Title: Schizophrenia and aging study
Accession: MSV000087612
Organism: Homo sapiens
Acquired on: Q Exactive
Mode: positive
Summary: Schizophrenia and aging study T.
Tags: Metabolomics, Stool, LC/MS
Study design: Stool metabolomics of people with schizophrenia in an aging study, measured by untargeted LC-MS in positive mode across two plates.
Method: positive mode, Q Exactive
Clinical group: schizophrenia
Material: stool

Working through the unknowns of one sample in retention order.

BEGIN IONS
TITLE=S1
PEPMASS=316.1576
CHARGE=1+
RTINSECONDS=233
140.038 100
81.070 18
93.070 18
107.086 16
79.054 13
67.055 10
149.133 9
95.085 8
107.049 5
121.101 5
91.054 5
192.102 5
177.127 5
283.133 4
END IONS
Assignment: Best ion formula, uncertain: C15H26NO4S+. (p = 0.83).
Fragment ions: 67.055 C5H7+; 79.054 C6H7+; 81.070 C6H9+; 91.054 C7H7+; 93.070 C7H9+; 95.085 C7H11+; 107.049 C7H7O+; 107.086 C8H11+; 121.101 C9H13+ (loss of C6H13NO4S); 140.038 C3H10NO3S+ (loss of C12H16O); 149.133 C11H17+ (loss of C4H9NO4S); 177.127 C12H17O+ (loss of C3H9NO3S); 192.102 C11H14NO2+ (loss of C4H12O2S)

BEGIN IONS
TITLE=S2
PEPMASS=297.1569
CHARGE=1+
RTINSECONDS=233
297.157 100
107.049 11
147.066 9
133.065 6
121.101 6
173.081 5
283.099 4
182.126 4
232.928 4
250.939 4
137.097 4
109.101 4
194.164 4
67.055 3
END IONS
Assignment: Best ion formula, uncertain: C16H22N2NaO2+. (p = 0.61).
Fragment ions: 67.055 C5H7+; 107.049 C7H7O+ (loss of C9H15N2NaO); 109.101 C8H13+ (loss of C8H9N2NaO2); 121.101 C9H13+ (loss of C7H9N2NaO2); 133.065 C9H9O+ (loss of C7H13N2NaO); 137.097 C9H13O+ (loss of C7H9N2NaO); 173.081 C9H12NNaO+•; 297.157 C16H22N2NaO2+ precursor

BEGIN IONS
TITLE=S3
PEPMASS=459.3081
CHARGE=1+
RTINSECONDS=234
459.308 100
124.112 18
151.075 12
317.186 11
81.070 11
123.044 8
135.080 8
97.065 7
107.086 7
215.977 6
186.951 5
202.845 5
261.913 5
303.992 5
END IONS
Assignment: Ion formula C26H44NaO5+; adduct and structure open. Another ion of the same compound would help confirm this.

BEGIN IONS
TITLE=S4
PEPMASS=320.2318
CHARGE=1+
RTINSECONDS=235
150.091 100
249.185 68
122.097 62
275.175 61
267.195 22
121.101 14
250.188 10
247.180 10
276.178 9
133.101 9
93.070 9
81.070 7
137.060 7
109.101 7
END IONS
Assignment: Losses from the precursor: C2H7N to 275.175. Fragments with one fitting formula: 150.091 C9H12NO+, 137.060 C8H9O2+, 133.101 C10H13+, 122.097 C8H12N+, 121.101 C9H13+, 109.101 C8H13+, 93.070 C7H9+, 81.070 C6H9+. No confident formula. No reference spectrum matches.

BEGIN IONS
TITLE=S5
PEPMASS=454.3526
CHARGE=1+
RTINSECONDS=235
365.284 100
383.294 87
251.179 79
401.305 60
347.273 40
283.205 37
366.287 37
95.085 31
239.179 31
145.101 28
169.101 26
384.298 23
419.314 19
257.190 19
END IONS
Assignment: C26H48NO5+; most likely C26H44O5 as [M+NH4]+. No structure assigned. Likely class: Steroids and steroid derivatives. (p = 0.90).
Fragment ions: 95.085 C7H11+; 145.101 C11H13+; 169.101 C13H13+; 239.179 C18H23+; 365.284 C26H37O+ (loss of H11NO4); 383.294 C26H39O2+ (loss of H9NO3); 401.305 C26H41O3+ (loss of 2 H2O + NH3); 419.314 C26H43O4+ (loss of H2O + NH3)

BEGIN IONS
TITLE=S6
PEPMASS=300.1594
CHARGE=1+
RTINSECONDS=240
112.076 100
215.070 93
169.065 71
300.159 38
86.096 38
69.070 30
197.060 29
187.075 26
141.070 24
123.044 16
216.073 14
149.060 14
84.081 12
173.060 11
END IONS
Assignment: [M+H]+ of C18H21NO3; best candidate, uncertain: O=C(C=CC=CC=Cc1ccc(O)c(O)c1)N1CCCCC1. (p = 0.56).
Fragment ions: 69.070 C5H9+; 84.081 C5H10N+; 86.096 C5H12N+; 112.076 C6H10NO+ (loss of C12H12O2); 123.044 C7H7O2+ (loss of C11H15NO); 141.070 C11H9+ (loss of C7H13NO3); 149.060 C9H9O2+ (loss of C9H13NO); 169.065 C12H9O+ (loss of C6H13NO2); 173.060 C11H9O2+ (loss of C7H13NO); 187.075 C12H11O2+ (loss of C6H11NO); 197.060 C13H9O2+ (loss of C5H13NO); 215.070 C13H11O3+ (loss of C5H11N); 300.159 C18H22NO3+ precursor
Ranked candidates for C18H21NO3 [M+H]+: O=C(C=CC=CC=Cc1ccc(O)c(O)c1)N1CCCCC1: 0.56; something else: 0.44

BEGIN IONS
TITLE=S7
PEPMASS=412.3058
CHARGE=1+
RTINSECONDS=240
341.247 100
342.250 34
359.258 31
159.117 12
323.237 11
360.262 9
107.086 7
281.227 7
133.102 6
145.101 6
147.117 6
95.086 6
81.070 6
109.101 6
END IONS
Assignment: [M+NH4]+ of C23H38O5; best candidate, uncertain: Norcholic acid, CC(CC(=O)O)C1CCC2C3C(O)CC4CC(O)CCC4(C)C3CC(O)C12C. Likely class: Steroids and steroid derivatives. (p = 0.51).
Fragment ions: 81.070 C6H9+; 95.086 C7H11+; 107.086 C8H11+; 109.101 C8H13+; 133.102 C10H13+; 145.101 C11H13+; 147.117 C11H15+; 159.117 C12H15+; 281.227 C21H29+ (loss of C2H13NO5); 323.237 C23H31O+ (loss of H11NO4); 341.247 C23H33O2+ (loss of H9NO3); 359.258 C23H35O3+ (loss of 2 H2O + NH3)
Ranked candidates for C23H38O5 [M+NH4]+: Norcholic acid, CC(CC(=O)O)C1CCC2C3C(O)CC4CC(O)CCC4(C)C3CC(O)C12C: 0.51; CC(CCC(=O)O)C1CCC2C1C(O)CC1C2C(O)CC2CC(O)CCC21C: 0.08; CC(CCC(=O)O)C1CCC2C3C(O)CC4CC(O)CCC4C3CC(O)C12C: 0.05; Noravicholic acid, CC(CC(=O)O)C1C(O)CC2C3C(O)CC4CC(O)CCC4(C)C3CCC21C: 0.04; CC(CCC(=O)O)C1C(O)CC2C1CCC1C2C(O)CC2CC(O)CCC21C: 0.04; something else: 0.28

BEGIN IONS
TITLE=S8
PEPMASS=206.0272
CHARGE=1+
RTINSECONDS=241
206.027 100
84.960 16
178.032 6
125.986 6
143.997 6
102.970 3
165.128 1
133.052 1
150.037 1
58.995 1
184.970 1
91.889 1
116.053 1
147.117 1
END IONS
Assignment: Best ion formula, uncertain: C10H8NO2S+. This spectrum alone may not be enough to confirm it.

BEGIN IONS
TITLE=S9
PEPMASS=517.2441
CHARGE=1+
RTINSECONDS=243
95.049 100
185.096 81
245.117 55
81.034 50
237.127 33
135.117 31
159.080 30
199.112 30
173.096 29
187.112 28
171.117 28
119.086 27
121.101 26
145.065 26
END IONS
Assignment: C28H37O9+; most likely C28H36O9 as [M+H]+. No structure assigned. (p = 0.78).
Fragment ions: 81.034 C5H5O+; 95.049 C6H7O+; 119.086 C9H11+; 121.101 C9H13+; 135.117 C10H15+; 145.065 C10H9O+; 159.080 C11H11O+; 171.117 C13H15+; 173.096 C12H13O+; 185.096 C13H13O+; 187.112 C13H15O+; 199.112 C14H15O+; 237.127 C17H17O+; 245.117 C15H17O3+

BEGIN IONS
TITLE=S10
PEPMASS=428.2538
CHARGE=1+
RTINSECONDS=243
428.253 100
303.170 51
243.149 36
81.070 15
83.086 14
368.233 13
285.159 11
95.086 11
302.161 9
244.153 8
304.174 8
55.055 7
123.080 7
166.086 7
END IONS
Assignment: Losses from the precursor: C2H4O2 to 368.233. Tentative formulas, best first: C24H34N3O4+ (75% of fragment height). The first would be C24H33N3O4 as [M+H]+. If C24H34N3O4+: assigned ions: 368.233 C22H30N3O2+, 303.170 C17H23N2O3+, 285.159 C17H21N2O2+, 243.149 C15H19N2O+, 166.086 C9H12NO2+, 123.080 C8H11O+, 95.086 C7H11+, 83.086 C6H11+, 81.070 C6H9+, 55.055 C4H7+. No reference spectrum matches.

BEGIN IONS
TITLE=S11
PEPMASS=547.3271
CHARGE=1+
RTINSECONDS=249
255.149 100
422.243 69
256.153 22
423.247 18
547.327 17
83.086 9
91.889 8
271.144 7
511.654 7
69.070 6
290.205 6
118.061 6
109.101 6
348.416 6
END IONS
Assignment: C32H43N4O4+; most likely C32H42N4O4 as [M+H]+. No structure assigned. Likely class: Tetrapyrroles and derivatives. (p = 0.76).
Fragment ions: 69.070 C5H9+; 83.086 C6H11+; 109.101 C8H13+; 118.061 C3H8N3O2+; 255.149 C16H19N2O+; 271.144 C16H19N2O2+; 422.243 C25H32N3O3+ (loss of C7H11NO); 547.327 C32H43N4O4+ precursor

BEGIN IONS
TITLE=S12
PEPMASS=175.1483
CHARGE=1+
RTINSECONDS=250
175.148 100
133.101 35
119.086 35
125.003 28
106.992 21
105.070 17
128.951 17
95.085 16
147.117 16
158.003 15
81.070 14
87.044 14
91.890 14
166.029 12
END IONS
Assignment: Ion formula C13H19+; adduct and structure open. May be an in-source fragment.

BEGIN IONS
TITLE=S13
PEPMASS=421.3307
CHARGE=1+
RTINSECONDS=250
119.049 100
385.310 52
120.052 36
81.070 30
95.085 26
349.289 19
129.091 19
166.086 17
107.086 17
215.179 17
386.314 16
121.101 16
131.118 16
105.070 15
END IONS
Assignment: [M+H]+ of C26H44O4; a weak lead is Dihomoursodeoxycholic acid, CC(CCCCC(=O)O)C1CCC2C3C(O)CC4CC(O)CCC4(C)C3CCC12C or something close to it. (p = 0.51).
Fragment ions: 81.070 C6H9+; 95.085 C7H11+; 105.070 C8H9+; 107.086 C8H11+; 119.049 C8H7O+; 121.101 C9H13+; 129.091 C7H13O2+; 215.179 C16H23+; 349.289 C26H37+ (loss of H8O4); 385.310 C26H41O2+ (loss of 2 H2O)
Ranked candidates for C26H44O4 [M+H]+: Obeticholic acid, CCC1C(O)C2C3CCC(C(C)CCC(=O)O)C3(C)CCC2C2(C)CCC(O)CC12: 0.17; Dihomodeoxycholic acid, CC(CCCCC(=O)O)C1CCC2C3CCC4CC(O)CCC4(C)C3CC(O)C12C: 0.08; Dihomoursodeoxycholic acid, CC(CCCCC(=O)O)C1CCC2C3C(O)CC4CC(O)CCC4(C)C3CCC12C: 0.07; CCC1C(O)C2C3CCC(C(C)CCC(=O)O)C3C(C)CC2C2(C)CCC(O)CC12: 0.06; Dihomohyodeoxycholic acid, CC(CCCCC(=O)O)C1CCC2C3CC(O)C4CC(O)CCC4(C)C3CCC12C: 0.04; something else: 0.58

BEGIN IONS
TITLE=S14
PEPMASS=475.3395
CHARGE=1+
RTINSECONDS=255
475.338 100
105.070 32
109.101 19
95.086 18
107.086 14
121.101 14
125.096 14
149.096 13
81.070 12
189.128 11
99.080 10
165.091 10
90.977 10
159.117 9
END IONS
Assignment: Fragments with one fitting formula: 165.091 C10H13O2+, 159.117 C12H15+, 149.096 C10H13O+, 125.096 C8H13O+, 121.101 C9H13+, 109.101 C8H13+, 107.086 C8H11+, 105.070 C8H9+, 99.080 C6H11O+, 95.086 C7H11+, 81.070 C6H9+. No confident formula. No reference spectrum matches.

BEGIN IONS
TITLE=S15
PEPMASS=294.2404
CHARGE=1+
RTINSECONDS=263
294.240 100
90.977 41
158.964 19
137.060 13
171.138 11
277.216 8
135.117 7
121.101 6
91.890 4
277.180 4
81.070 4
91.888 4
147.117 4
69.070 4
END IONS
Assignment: Ion formula C16H33NNaO2+; adduct and structure open. Another ion of the same compound would help confirm this.
